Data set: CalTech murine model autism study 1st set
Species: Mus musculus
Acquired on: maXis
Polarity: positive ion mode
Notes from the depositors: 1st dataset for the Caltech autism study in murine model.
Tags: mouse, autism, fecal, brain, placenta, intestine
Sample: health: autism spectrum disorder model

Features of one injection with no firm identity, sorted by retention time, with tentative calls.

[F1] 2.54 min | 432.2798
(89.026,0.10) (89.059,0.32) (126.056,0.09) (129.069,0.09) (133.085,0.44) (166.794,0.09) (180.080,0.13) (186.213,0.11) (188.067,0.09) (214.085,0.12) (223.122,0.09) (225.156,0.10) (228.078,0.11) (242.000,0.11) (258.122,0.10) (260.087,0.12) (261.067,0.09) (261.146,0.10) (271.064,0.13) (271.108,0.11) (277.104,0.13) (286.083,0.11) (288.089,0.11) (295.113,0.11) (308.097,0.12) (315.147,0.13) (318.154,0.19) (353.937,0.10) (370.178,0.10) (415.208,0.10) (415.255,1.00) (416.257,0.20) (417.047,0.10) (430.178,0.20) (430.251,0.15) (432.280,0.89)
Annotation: Tentative composition C18H42NO10+. The call may need more than this one scan.

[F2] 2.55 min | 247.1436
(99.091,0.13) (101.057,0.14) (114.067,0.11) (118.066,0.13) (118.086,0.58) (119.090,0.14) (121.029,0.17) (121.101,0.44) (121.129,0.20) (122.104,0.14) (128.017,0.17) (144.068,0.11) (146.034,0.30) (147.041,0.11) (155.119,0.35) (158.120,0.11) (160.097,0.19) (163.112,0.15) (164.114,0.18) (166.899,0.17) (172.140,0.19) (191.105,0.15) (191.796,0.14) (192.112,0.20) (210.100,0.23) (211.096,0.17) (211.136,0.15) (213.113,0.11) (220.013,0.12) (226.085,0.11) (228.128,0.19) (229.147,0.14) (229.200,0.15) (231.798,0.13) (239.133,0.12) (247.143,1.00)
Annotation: Tentative composition C14H19N2O2+. Some main peaks are unassigned, so the spectrum may be mixed.

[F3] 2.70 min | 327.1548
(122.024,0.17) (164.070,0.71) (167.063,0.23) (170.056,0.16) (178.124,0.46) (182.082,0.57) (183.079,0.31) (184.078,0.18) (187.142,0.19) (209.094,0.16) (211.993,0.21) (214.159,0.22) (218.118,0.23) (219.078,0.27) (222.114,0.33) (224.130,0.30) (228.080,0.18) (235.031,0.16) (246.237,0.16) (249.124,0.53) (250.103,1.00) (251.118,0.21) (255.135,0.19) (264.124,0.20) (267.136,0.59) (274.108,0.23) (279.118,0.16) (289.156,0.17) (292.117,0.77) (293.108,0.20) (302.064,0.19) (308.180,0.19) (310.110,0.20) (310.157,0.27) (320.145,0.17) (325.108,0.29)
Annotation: Precursor loses H2O + NH3 to 292.117. Composition C15H23N2O6+; not identified further. A better scan would help confirm this.

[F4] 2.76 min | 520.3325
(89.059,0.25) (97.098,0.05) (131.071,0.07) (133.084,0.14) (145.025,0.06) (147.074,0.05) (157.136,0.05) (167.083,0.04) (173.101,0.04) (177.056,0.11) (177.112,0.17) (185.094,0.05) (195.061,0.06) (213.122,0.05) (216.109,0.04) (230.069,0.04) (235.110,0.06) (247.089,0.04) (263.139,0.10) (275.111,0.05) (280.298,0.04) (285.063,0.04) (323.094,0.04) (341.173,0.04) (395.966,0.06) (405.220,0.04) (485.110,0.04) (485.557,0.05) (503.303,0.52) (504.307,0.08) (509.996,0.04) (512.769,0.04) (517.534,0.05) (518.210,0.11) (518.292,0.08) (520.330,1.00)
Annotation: Fragment formulas: 503.303 C22H47O12+, 280.298 C19H38N+, 275.111 C12H19O7+, 177.112 C8H17O4+, 89.059 C4H9O2+. Tentative composition C22H50NO12+. (p = 0.70)

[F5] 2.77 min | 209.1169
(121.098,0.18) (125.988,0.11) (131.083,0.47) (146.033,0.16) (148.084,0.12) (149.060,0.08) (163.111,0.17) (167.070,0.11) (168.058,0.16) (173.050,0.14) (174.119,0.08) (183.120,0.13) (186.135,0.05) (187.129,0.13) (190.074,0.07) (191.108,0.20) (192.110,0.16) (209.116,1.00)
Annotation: Precursor loses C3H6 to 167.070, CH2O2 to 163.111. Fragment formulas: 167.070 C9H11O3+, 163.111 C11H15O+. Tentative composition C12H17O3+. Some main peaks are unassigned, so the spectrum may be mixed.

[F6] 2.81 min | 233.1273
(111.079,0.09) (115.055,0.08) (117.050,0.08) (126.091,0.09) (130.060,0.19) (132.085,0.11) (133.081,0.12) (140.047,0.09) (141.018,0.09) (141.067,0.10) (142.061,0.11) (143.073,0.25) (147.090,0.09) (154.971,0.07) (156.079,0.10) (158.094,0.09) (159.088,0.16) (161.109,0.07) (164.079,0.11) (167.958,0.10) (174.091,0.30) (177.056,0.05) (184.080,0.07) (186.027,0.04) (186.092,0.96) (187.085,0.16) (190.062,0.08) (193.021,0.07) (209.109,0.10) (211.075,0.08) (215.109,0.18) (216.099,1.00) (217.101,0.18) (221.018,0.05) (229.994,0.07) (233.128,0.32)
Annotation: Precursor loses C2H6O to 187.085. Tentative composition C13H17N2O2+.

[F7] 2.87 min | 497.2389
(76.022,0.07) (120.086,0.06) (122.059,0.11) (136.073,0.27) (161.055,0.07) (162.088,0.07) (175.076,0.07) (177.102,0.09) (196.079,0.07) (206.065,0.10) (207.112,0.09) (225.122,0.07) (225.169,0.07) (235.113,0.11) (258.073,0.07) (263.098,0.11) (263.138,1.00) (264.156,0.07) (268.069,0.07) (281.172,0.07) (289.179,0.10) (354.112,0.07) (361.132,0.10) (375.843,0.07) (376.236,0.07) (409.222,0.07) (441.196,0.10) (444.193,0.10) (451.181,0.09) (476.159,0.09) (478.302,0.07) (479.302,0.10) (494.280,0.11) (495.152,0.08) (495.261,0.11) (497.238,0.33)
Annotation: Tentative composition C26H33N4O6+. (p = 0.59)

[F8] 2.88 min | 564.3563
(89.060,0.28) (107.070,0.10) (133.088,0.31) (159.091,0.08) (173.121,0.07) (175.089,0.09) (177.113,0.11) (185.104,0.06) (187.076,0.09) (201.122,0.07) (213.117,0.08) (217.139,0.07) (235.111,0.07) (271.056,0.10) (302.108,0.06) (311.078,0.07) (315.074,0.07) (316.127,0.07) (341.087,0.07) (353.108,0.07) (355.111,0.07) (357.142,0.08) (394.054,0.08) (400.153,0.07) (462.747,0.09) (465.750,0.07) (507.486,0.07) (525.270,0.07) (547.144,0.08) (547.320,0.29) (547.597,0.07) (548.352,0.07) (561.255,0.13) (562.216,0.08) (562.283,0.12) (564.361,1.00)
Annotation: Small ions: 159.091 C10H11N2+, 107.070 C4H11O3+, 89.060 C4H9O2+. No formula scored well. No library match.

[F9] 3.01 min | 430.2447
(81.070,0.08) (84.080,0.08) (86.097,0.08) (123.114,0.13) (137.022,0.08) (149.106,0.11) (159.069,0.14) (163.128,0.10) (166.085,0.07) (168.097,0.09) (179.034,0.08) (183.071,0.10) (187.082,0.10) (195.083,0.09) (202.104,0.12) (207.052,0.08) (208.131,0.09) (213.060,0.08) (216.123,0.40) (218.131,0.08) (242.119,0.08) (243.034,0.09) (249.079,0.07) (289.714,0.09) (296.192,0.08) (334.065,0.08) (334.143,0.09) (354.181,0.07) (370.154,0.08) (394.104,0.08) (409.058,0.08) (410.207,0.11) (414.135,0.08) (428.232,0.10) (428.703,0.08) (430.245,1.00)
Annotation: Small ions: 149.106 C9H13N2+, 81.070 C6H9+. No formula scored well. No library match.

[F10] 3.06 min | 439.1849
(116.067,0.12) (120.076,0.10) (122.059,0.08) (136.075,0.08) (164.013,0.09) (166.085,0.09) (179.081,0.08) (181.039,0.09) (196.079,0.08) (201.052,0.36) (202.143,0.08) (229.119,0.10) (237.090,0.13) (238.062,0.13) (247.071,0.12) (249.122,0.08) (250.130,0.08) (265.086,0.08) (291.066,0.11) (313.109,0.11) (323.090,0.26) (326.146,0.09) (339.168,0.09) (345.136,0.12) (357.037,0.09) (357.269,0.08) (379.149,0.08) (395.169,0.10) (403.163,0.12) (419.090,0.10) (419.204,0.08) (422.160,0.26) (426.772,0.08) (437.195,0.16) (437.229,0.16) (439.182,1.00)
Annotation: Precursor loses 2 H2O to 403.163. Small ions: 136.075 C8H10NO+, 122.059 C7H8NO+. No formula scored well. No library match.

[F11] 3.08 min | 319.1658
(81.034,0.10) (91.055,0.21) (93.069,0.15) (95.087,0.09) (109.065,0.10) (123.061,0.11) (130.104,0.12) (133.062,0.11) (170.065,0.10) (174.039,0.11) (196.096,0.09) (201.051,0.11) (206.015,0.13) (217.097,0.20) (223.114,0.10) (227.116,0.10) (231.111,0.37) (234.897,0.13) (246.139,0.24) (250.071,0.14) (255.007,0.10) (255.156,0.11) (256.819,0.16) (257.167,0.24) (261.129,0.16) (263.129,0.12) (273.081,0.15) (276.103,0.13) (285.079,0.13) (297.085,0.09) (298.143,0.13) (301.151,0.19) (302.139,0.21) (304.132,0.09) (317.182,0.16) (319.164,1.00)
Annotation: Precursor loses NH3 to 302.139. Small ions: 109.065 C7H9O+, 81.034 C5H5O+. No formula scored well. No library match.

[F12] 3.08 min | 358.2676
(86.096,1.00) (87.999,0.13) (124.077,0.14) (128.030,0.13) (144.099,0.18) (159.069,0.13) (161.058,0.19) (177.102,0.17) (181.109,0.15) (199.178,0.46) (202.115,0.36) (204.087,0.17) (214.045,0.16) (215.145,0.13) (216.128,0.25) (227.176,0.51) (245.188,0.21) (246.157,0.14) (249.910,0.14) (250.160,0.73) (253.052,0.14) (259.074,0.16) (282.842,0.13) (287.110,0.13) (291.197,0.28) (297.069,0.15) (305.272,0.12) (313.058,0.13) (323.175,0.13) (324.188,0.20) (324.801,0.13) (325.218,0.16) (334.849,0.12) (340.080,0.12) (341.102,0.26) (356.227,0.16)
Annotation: Small ions: 86.096 C5H12N+. No formula scored well. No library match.

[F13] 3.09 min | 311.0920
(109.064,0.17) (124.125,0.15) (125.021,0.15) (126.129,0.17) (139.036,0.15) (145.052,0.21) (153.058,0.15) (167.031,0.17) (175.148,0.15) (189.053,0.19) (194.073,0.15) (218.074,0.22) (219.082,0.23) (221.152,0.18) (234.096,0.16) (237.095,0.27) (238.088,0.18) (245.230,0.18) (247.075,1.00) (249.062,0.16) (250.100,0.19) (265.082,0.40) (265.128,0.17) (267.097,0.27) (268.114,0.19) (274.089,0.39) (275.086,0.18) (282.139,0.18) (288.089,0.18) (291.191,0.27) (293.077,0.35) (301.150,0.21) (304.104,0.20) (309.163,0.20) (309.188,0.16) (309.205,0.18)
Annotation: Precursor loses CH2O2 + H2O to 247.075. Small ions: 109.064 C7H9O+. No formula scored well. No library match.

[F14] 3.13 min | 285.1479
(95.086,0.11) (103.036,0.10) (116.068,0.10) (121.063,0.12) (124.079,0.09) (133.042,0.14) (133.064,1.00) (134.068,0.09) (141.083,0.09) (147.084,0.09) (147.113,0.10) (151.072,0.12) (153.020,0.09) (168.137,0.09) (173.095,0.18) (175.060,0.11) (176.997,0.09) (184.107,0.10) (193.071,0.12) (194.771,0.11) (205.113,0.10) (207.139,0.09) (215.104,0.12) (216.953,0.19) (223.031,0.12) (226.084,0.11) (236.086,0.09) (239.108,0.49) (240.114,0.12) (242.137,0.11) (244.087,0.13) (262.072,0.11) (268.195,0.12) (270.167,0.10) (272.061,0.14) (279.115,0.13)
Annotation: Peaks explained: 173.095 C12H13O+, 133.064 C9H9O+. Composition C18H21O3+; not identified further.

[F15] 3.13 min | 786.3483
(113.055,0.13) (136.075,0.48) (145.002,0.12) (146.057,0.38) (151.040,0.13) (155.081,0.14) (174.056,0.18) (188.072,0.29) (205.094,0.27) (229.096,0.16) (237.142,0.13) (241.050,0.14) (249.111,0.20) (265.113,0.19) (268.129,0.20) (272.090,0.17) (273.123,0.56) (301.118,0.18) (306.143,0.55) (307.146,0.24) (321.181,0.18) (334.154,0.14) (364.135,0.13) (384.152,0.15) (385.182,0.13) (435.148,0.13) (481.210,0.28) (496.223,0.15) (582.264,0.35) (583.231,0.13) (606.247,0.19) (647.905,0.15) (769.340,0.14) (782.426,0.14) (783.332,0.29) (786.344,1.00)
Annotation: Small ions: 155.081 C7H11N2O2+, 136.075 C8H10NO+. No formula scored well. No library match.

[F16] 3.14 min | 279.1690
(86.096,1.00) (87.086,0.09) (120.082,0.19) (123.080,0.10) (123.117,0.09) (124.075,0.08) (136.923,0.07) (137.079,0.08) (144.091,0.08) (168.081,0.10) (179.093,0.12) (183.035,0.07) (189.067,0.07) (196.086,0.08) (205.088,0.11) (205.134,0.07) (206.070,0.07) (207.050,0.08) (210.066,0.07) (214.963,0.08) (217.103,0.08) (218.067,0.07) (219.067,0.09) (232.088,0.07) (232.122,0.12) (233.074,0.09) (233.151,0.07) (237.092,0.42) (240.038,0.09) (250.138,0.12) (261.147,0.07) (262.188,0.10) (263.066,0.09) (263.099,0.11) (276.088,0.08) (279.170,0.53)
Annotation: Small ions: 124.075 C7H10NO+, 123.080 C8H11O+, 86.096 C5H12N+. No formula scored well. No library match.
